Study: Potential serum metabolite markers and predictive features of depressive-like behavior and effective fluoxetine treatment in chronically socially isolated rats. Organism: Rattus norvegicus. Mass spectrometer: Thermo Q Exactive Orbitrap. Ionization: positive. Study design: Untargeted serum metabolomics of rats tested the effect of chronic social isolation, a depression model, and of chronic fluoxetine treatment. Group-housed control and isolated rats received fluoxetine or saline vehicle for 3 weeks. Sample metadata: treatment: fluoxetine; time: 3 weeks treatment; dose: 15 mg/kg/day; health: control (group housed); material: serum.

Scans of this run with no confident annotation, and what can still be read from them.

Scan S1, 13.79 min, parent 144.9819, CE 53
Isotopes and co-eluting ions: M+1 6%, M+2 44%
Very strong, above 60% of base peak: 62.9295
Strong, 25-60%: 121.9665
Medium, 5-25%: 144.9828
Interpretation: Reads as inorganic or metal-containing ion. (p = 0.80)

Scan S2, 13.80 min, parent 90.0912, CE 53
Very strong, above 60% of base peak: 72.0810 [C4H10N+]
Strong, 25-60%: 90.0916 [C4H12NO+ precursor]
Medium, 5-25%: 70.0654
Weak, below 5%: 57.0578
Interpretation: Tentatively Dimethylethanolamine, CN(C)CCO (C4H11NO, [M+H]+). Class: Organonitrogen compounds. (p = 0.58) The spectrum may be mixed.
Structure candidates for C4H11NO [M+H]+, most likely first: Dimethylethanolamine, CN(C)CCO, p=0.58; something else, p=0.42

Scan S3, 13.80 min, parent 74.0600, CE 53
Very strong, above 60% of base peak: 56.0500 [C3H6N+] 74.0603 [C3H8NO+ precursor]
Strong, 25-60%: 57.0340 [C3H5O+] 57.0703
Medium, 5-25%: 57.7718 58.0656 58.5247 59.0733
Interpretation: Ion C3H8NO+, likely [M+H]+ of C3H7NO; structure open. (p = 0.90) The spectrum may be mixed.
Structure candidates for C3H7NO [M+H]+, most likely first: Aminoacetone, CC(=O)CN, p=0.32; something else, p=0.68

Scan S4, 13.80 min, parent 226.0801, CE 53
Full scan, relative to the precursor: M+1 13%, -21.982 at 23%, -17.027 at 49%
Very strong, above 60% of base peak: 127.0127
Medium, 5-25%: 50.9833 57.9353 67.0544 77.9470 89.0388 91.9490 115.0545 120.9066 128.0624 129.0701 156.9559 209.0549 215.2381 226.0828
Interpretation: Ion formula C12H15ClNO+; adduct and structure open. What was isolated is the M+2 isotope of that ion.

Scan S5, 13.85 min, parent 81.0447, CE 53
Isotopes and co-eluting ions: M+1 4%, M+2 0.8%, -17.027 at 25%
Very strong, above 60% of base peak: 54.0343 [C3H4N+]
Strong, 25-60%: 81.0450 [C4H5N2+ precursor]
Medium, 5-25%: 53.9979
Weak, below 5%: 51.9290 78.0737
Interpretation: Ion C4H5N2+, likely [M+H]+ of C4H4N2; structure open. (p = 0.88).
Structure candidates for C4H4N2 [M+H]+, most likely first: Pyrimidine, c1cncnc1, p=0.37; Pyrazine, c1cnccn1, p=0.18; Pyridazine, c1ccnnc1, p=0.06; something else, p=0.39

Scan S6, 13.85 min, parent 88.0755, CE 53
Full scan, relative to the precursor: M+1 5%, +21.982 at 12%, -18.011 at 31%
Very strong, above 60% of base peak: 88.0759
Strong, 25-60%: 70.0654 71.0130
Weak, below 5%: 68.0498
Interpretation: Ion C4H10NO+, likely [M+H]+ of C4H9NO; structure open.

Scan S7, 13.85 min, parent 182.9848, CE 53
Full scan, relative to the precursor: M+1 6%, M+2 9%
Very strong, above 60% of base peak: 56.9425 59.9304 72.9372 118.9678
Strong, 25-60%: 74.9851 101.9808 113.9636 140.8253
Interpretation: Reads as inorganic or metal-containing ion. (p = 0.80)

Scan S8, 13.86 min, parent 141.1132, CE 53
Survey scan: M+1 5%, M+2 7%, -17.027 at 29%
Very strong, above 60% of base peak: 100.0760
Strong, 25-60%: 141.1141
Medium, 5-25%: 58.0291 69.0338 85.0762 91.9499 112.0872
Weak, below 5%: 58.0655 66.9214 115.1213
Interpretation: Ion formula C6H13N4+; adduct and structure open. Some main peaks are unassigned, so the spectrum may be mixed.

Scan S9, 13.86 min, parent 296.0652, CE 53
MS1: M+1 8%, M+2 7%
Very strong, above 60% of base peak: 104.1073 [C5H14NO+ choline] 296.0669 [C8H20KNO6P+ precursor]
Strong, 25-60%: 71.0731 91.9489
Medium, 5-25%: 86.0967 [C5H12N+] 109.8703
Interpretation: Likely Glycero-3-phosphocholine, C[N+](C)(C)CCOP(=O)([O-])OCC(O)CO (C8H20NO6P, [M+K]+). Class: Glycerophospholipids. This scan alone may not settle the call. (p = 0.89).
Structure candidates for C8H20NO6P [M+K]+, most likely first: Glycero-3-phosphocholine, C[N+](C)(C)CCOP(=O)([O-])OCC(O)CO, p=0.89; something else, p=0.11

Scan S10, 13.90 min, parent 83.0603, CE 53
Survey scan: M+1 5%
Very strong, above 60% of base peak: 56.0499 [C3H6N+]
Medium, 5-25%: 62.6271 64.4834 72.5762
Interpretation: Ion C4H7N2+, likely [M+H]+ of C4H6N2; structure open. This scan alone may not settle the call. (p = 0.71).
Structure candidates for C4H6N2 [M+H]+, most likely first: Fomepizole, Cc1cn[nH]c1, p=0.35; 1-Methylimidazole, Cn1ccnc1, p=0.11; 4-methylimidazole, Cc1cnc[nH]1, p=0.05; something else, p=0.49

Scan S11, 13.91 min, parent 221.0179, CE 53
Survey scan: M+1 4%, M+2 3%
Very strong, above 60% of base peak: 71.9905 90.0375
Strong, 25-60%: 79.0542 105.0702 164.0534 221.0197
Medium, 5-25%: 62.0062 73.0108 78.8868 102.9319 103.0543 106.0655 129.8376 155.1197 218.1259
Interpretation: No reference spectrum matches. No confident formula.

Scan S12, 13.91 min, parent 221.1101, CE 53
Very strong, above 60% of base peak: 221.1112 [C12H17N2S+ precursor]
Strong, 25-60%: 71.9905 [C2H2NS+] 90.0377 [C3H8NS+]
Medium, 5-25%: 62.0063 [CH4NS+] 73.0110 [C3H5S+] 91.9492 101.0473 103.0543 [C8H7+] 105.0701 [C8H9+] 120.0812 [C8H10N+] 121.0889 [C8H11N+•] 147.0914 [C9H11N2+] 156.0044 164.0538 [C9H10NS+] 164.9196
Interpretation: Tentatively Xylazine, Cc1cccc(C)c1NC1=NCCCS1 (C12H16N2S, [M+H]+). Class: Benzene and substituted derivatives. (p = 0.62) The spectrum may be mixed.
Structure candidates for C12H16N2S [M+H]+, most likely first: Xylazine, Cc1cccc(C)c1NC1=NCCCS1, p=0.62; something else, p=0.38

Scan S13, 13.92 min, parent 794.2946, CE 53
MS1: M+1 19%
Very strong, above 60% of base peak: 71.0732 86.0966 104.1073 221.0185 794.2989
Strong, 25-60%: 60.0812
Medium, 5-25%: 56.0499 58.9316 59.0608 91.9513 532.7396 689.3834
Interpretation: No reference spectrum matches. No confident formula.

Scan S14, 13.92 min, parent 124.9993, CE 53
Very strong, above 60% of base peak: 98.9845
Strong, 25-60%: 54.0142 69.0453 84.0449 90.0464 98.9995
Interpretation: Ion formula probably C2H6O4P+. This scan alone may not settle the call. The spectrum may be mixed.

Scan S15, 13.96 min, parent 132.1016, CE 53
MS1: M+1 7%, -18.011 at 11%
Very strong, above 60% of base peak: 86.0966 [C5H12N+]
Medium, 5-25%: 68.0497 [C4H6N+] 69.0702 [C5H9+] 86.0604 [C4H8NO+]
Interpretation: Tentatively Leucine, CC(C)CC(N)C(=O)O or a related isomer (C6H13NO2, [M+H]+). Class: Carboxylic acids and derivatives. (p = 0.56).
Structure candidates for C6H13NO2 [M+H]+, most likely first: Leucine, CC(C)CC(N)C(=O)O, p=0.56; something else, p=0.44

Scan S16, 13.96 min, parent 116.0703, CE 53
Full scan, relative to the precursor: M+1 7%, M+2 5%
Very strong, above 60% of base peak: 70.0654 [C4H8N+]
Medium, 5-25%: 116.0709 [C5H10NO2+ precursor]
Weak, below 5%: 71.0130
Interpretation: Ion C5H10NO2+, likely [M+H]+ of C5H9NO2; structure open. Class: Carboxylic acids and derivatives. (p = 0.77).
Structure candidates for C5H9NO2 [M+H]+, most likely first: Proline, O=C(O)C1CCCN1, p=0.34; something else, p=0.66

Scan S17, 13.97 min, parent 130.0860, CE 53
Very strong, above 60% of base peak: 84.0810 [C5H10N+]
Strong, 25-60%: 57.0704 [C4H9+] 130.0866 [C6H12NO2+ precursor]
Medium, 5-25%: 56.0498 [C3H6N+] 74.0969 [C4H12N+] 88.0399 [C3H6NO2+]
Interpretation: Ion C6H12NO2+, likely [M+H]+ of C6H11NO2; structure open. Class: Carboxylic acids and derivatives. (p = 0.89) The spectrum may be mixed.
Structure candidates for C6H11NO2 [M+H]+, most likely first: Pipecolic acid, O=C(O)C1CCCCN1, p=0.27; something else, p=0.73

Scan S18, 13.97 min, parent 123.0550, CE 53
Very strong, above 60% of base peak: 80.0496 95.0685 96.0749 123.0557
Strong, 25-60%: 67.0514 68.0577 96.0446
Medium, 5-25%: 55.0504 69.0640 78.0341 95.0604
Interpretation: C6H6N2O, seen as [M+H]+; assigned to Nicotinamide, NC(=O)c1cccnc1. The spectrum may be mixed.

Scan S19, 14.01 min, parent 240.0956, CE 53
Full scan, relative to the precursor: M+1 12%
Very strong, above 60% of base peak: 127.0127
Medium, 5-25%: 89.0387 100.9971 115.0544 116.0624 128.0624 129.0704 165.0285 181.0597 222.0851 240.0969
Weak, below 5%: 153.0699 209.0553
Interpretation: Ion formula C13H17ClNO+; adduct and structure open. What was isolated is the M+2 isotope of that ion.
